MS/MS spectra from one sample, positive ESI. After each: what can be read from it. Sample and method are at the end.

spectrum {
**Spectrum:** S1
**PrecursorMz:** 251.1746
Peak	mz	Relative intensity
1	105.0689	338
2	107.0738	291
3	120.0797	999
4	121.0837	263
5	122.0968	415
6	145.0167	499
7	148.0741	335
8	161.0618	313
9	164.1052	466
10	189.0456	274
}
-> Likely formula C14H22N2O2 ([M+H]+, ion C14H23N2O2+). Much of the strong signal is not assigned to this ion. Observed at 3.5 min.

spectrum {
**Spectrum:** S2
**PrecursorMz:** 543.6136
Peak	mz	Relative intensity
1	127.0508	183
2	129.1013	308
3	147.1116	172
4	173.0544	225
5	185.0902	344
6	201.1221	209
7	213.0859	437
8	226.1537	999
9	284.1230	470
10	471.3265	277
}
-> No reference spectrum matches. Formula: undetermined. Low-mass fragments fit 173.0544 C6H9N2O4+, 147.1116 C6H15N2O2+. Observed at 3.5 min.

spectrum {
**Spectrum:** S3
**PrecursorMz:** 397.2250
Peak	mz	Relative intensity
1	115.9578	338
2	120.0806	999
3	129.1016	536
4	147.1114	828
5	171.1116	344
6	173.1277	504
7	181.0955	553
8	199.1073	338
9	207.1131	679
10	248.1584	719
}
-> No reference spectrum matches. Formula: undetermined. Low-mass fragments fit 147.1114 C6H15N2O2+, 120.0806 C8H10N+. Commonly read as 120.0806 (phenylalanine immonium), though other structures fit. Observed at 3.5 min.

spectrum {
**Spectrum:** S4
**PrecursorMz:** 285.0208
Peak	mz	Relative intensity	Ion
1	92.0494	131	C6H6N+ from *c1ccc(N)cc1
2	108.0442	999	C6H6NO+ (C4H4ClN3OS lost)
3	109.0468	67
4	130.0159	131	C4H5ClN3+ from *Nc1ccc(Cl)nn1
5	132.0126	38
6	156.0108	819	C6H6NO2S+ from *S(=O)(=O)c1ccc(N)cc1
7	157.0135	52
8	158.0051	31
}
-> [M+H]+ of C10H9ClN4O2S, probably Sulfachloropyridazine, Nc1ccc(S(=O)(=O)Nc2ccc(Cl)nn2)cc1. Observed at 3.5 min.
Candidates for C10H9ClN4O2S [M+H]+, with the chance of each: Sulfachloropyridazine, Nc1ccc(S(=O)(=O)Nc2ccc(Cl)nn2)cc1: 0.78 | Sulfaclozine, Nc1ccc(S(=O)(=O)Nc2cncc(Cl)n2)cc1: 0.04 | something else: 0.18

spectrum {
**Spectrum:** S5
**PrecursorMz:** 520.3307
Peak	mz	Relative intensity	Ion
1	130.0670	162
2	133.0845	999	C6H13O3+
3	134.0902	185
4	136.0754	205
5	175.0948	208	C8H15O4+
6	177.1112	818	C8H17O4+
7	178.1160	188
8	221.1368	243	C10H21O5+
9	226.1167	144
10	503.3033	247	C22H47O12+ (NH3 lost)
}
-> Tentative composition C22H50NO12+. Observed at 3.6 min.

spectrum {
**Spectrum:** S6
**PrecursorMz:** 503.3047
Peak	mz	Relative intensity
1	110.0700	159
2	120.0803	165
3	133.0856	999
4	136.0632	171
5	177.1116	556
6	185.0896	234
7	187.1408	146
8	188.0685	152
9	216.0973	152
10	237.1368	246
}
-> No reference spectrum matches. Formula: undetermined. Low-mass fragments fit 120.0803 C8H10N+. Commonly read as 120.0803 (phenylalanine immonium), though other structures fit. Observed at 3.6 min.

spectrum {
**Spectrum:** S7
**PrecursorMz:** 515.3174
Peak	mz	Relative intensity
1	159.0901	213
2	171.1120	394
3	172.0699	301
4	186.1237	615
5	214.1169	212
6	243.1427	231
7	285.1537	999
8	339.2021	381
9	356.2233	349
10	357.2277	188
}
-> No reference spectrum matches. Formula: undetermined. Low-mass fragments fit 172.0699 C6H10N3O3+. Observed at 3.7 min.

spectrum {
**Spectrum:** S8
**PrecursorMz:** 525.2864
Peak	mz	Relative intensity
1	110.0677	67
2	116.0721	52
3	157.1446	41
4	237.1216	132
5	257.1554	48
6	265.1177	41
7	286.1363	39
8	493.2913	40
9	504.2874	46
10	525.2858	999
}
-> Tentative composition C22H46NaO12+. Another ion of the same compound would help confirm this. Observed at 3.7 min.

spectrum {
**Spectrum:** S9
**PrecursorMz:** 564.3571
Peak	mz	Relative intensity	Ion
1	133.0846	999	C6H13O3+
2	136.0741	515
3	159.0919	298
4	177.1115	633	C8H17O4+
5	221.1363	245	C10H21O5+
6	256.1421	250
7	261.1194	238
8	284.1366	206
9	403.1985	236
10	547.3309	275	C24H51O13+ (NH3 lost)
}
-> Tentative composition C24H54NO13+. Observed at 3.8 min.

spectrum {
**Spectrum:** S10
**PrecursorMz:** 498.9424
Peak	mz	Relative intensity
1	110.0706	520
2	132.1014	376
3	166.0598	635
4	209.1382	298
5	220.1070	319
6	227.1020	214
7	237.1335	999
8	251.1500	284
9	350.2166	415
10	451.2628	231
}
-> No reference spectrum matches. Formula: undetermined. Observed at 3.8 min.

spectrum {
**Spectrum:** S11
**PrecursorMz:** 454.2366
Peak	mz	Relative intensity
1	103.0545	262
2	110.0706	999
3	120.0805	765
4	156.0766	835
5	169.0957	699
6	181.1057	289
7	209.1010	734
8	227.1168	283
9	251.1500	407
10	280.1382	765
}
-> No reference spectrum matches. Formula: undetermined. Low-mass fragments fit 120.0805 C8H10N+, 103.0545 C8H7+. Commonly read as 120.0805 (phenylalanine immonium), though other structures fit. Observed at 3.9 min.

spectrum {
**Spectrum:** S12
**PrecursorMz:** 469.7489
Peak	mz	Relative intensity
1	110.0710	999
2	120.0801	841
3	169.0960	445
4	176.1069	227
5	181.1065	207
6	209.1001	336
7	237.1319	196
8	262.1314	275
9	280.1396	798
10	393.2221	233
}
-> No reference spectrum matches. Formula: undetermined. Low-mass fragments fit 120.0801 C8H10N+. Commonly read as 120.0801 (phenylalanine immonium), though other structures fit. Observed at 3.9 min.

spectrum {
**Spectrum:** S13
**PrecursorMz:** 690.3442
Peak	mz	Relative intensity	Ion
1	129.1015	407
2	169.1323	964	C9H17N2O+
3	197.1270	578	C10H17N2O2+
4	263.0986	436	C8H15N4O6+
5	280.1272	569	C13H18N3O4+
6	311.1705	838
7	312.1546	999
8	476.2482	634
9	540.0072	423
10	602.0200	611
}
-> Likely formula C32H47N7O10 ([M+H]+, ion C32H48N7O10+). This scan alone may not settle the call. Observed at 4.0 min.
Candidates for C32H47N7O10 [M+H]+, with the chance of each: CC(C)C(N)C(=O)NC(CC(=O)O)C(=O)N1CCCC1C(=O)NC(C(=O)NC(CC(N)=O)C(=O)NC(Cc1ccccc1)C(=O)O)C(C)C (in silico): 0.17 | something else: 0.83

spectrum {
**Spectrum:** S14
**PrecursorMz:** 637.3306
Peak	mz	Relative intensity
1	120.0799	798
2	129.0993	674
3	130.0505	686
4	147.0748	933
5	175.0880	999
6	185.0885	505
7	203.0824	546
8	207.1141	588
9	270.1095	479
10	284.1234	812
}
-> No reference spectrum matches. Formula: undetermined. Low-mass fragments fit 147.0748 C5H11N2O3+. Observed at 4.1 min.

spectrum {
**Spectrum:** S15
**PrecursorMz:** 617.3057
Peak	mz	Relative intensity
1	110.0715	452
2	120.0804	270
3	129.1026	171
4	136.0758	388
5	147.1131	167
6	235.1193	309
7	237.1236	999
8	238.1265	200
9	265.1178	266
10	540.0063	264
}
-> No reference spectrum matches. Formula: undetermined. Low-mass fragments fit 120.0804 C8H10N+. Commonly read as 120.0804 (phenylalanine immonium), though other structures fit. Observed at 4.3 min.

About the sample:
Source: Homo sapiens
Acquired on: maXis
Preparation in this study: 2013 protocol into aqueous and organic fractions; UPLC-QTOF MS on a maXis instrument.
Method: aqueous extract, maXis
Material: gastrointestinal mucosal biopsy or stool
Project: Human dataset
Keywords: Human, Gastrointestinal tract
